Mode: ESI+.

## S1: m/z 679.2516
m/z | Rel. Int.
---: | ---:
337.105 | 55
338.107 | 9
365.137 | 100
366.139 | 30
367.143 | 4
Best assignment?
Tentative formulas, best first: C40H39O10+ 0.14. Retention time: 39 s.

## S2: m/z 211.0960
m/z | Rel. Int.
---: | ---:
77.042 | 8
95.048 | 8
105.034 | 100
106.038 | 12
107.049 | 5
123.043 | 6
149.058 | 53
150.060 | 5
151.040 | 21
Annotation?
Likely 2-(2-Hydroxyethoxy)ethyl benzoate, O=C(OCCOCCO)c1ccccc1 (C11H14O4, [M+H]+). Class: Benzene and substituted derivatives. (p = 0.74). Retention time: 52 s.
Structure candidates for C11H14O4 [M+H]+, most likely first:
  2-(2-Hydroxyethoxy)ethyl benzoate, O=C(OCCOCCO)c1ccccc1 (74%)
  not listed (26%)

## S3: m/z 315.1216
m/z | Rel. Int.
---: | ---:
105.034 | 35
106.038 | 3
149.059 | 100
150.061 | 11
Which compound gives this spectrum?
Likely Diethylene glycol dibenzoate, O=C(OCCOCCOC(=O)c1ccccc1)c1ccccc1 (C18H18O5, [M+H]+). A better scan would help confirm this. (p = 0.80). Retention time: 100 s.
Structure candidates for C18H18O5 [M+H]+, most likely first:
  Diethylene glycol dibenzoate, O=C(OCCOCCOC(=O)c1ccccc1)c1ccccc1 (80%)
  not listed (20%)

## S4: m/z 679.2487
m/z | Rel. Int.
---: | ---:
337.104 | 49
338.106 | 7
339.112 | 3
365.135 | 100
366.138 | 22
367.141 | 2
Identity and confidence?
Tentative formulas, best first: C29H43O18+ 0.16. Retention time: 103 s.

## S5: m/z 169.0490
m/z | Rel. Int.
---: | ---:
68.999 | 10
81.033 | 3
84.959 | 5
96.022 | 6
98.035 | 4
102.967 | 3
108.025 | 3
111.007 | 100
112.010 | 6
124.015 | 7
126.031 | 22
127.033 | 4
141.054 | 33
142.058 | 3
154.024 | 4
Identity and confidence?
Main product ions: 141.054 C7H9O3+, 111.007 C5H3O3+. [M+H]+ of C8H8O4; best candidate, uncertain: 2,6-Dimethoxyquinone, COC1=CC(=O)C=C(OC)C1=O. Class: Organooxygen compounds. (p = 0.60). Retention time: 104 s.
Structure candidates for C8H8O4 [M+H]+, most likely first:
  2,6-Dimethoxyquinone, COC1=CC(=O)C=C(OC)C1=O (60%)
  2,5-Dimethoxy-1,4-benzoquinone, COC1=CC(=O)C(OC)=CC1=O (14%)
  4,5-dimethoxycyclohexa-3,5-diene-1,2-dione, COC1=CC(=O)C(=O)C=C1OC (5%)
  3,5-dimethoxycyclohexa-3,5-diene-1,2-dione, COC1=CC(=O)C(=O)C(OC)=C1 (4%)
  not listed (17%)

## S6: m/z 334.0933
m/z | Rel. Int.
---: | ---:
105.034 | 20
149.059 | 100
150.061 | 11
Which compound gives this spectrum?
Unassigned. Retention time: 120 s.

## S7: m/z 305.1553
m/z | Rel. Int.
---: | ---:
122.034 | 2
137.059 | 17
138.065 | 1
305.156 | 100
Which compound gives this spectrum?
Likely Hexaethylene glycol, OCCOCCOCCOCCOCCOCCO (C12H26O7, [M+Na]+). This ion alone may not settle the call. (p = 0.76). Retention time: 122 s.

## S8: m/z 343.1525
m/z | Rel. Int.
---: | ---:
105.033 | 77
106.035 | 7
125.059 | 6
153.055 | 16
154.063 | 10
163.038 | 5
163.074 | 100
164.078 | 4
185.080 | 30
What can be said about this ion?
Ion C20H23O5+, likely [M+H]+ of C20H22O5; structure open. (p = 0.83). Retention time: 134 s.
Structure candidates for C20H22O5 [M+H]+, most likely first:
  Di(propylene glycol) dibenzoate, CC(COCC(C)OC(=O)c1ccccc1)OC(=O)c1ccccc1 (30%)
  2-(2-benzoyloxypropoxy)propyl benzoate, CC(COC(=O)c1ccccc1)OCC(C)OC(=O)c1ccccc1 (19%)
  3-(3-benzoyloxypropoxy)propyl benzoate, O=C(OCCCOCCCOC(=O)c1ccccc1)c1ccccc1 (10%)
  2-(1-benzoyloxypropan-2-yloxy)propyl benzoate, CC(COC(=O)c1ccccc1)OC(C)COC(=O)c1ccccc1 (6%)
  not listed (35%)

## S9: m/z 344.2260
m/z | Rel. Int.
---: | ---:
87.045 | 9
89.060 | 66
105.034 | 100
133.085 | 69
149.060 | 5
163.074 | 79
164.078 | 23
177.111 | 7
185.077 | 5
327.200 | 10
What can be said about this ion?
Peaks explained: 163.074 C10H11O2+, 133.085 C6H13O3+, 105.034 C7H5O+, 89.060 C4H9O2+. Likely heptaethylene glycol, OCCOCCOCCOCCOCCOCCOCCO (C14H30O8, [M+NH4]+). Class: Organooxygen compounds. (p = 0.89). Retention time: 156 s.
Structure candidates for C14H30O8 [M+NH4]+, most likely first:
  heptaethylene glycol, OCCOCCOCCOCCOCCOCCOCCO (89%)
  not listed (11%)

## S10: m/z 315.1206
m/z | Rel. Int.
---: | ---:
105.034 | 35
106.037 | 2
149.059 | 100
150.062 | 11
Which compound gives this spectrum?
Likely Diethylene glycol dibenzoate, O=C(OCCOCCOC(=O)c1ccccc1)c1ccccc1 (C18H18O5, [M+H]+). A better scan would help confirm this. (p = 0.80). Retention time: 161 s.
Structure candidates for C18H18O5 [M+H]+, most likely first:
  Diethylene glycol dibenzoate, O=C(OCCOCCOC(=O)c1ccccc1)c1ccccc1 (80%)
  not listed (20%)

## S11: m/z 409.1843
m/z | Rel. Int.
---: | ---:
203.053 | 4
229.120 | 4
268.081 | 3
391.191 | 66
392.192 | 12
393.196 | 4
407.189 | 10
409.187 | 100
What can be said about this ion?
Tentative composition C19H30NaO8+. A better scan would help confirm this. Retention time: 163 s.

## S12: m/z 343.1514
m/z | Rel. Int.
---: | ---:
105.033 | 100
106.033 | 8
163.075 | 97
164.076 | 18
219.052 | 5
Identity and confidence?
Assigned ions: 163.075 C10H11O2+, 105.033 C7H5O+. [M+H]+ of C20H22O5; best candidate, uncertain: Di(propylene glycol) dibenzoate, CC(COCC(C)OC(=O)c1ccccc1)OC(=O)c1ccccc1. (p = 0.61). Retention time: 167 s.
Structure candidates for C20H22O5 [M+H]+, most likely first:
  Di(propylene glycol) dibenzoate, CC(COCC(C)OC(=O)c1ccccc1)OC(=O)c1ccccc1 (61%)
  2-(2-benzoyloxypropoxy)propyl benzoate, CC(COC(=O)c1ccccc1)OCC(C)OC(=O)c1ccccc1 (11%)
  3-(3-benzoyloxypropoxy)propyl benzoate, O=C(OCCCOCCCOC(=O)c1ccccc1)c1ccccc1 (10%)
  2-(1-benzoyloxypropan-2-yloxy)propyl benzoate, CC(COC(=O)c1ccccc1)OC(C)COC(=O)c1ccccc1 (9%)
  not listed (9%)

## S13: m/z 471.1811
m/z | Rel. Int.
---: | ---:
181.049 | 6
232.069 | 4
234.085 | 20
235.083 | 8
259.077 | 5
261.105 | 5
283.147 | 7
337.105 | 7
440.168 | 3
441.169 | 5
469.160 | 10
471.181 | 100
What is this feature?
Ion C20H32NaO11+, likely [M+Na]+ of C20H32O11; structure open. A better scan would help confirm this. (p = 0.87). Retention time: 168 s.
Structure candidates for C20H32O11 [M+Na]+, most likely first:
  COc1cc(OC(CO)COC2OC(CO)C(O)C(O)C2O)c(OC)cc1CCCO (23%)
  COc1cc(CCCO)cc(OC)c1OC(CO)COC1OC(CO)C(O)C(O)C1O (in silico) (10%)
  not listed (67%)

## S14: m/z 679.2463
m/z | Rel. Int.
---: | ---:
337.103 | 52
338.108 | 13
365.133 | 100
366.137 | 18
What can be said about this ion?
Tentative formulas, best first: C29H43O18+ 0.35. Retention time: 168 s.

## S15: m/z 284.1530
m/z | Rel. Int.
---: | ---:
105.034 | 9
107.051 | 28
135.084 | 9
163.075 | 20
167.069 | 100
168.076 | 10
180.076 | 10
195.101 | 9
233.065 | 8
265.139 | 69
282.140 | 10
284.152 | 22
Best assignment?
Tentative composition C13H24NaO5+. The selected precursor is its M+1 isotope peak. (p = 0.61). Retention time: 169 s.

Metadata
Organism or sample type: Homo sapiens
Mass spectrometer: maXis
Preparation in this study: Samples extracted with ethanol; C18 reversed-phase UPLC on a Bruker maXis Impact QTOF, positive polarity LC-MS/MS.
Material: skin swab
Clinical group: healthy late preterm infant
Method: C18 RP-UPLC maXis Impact positive mode
Keywords: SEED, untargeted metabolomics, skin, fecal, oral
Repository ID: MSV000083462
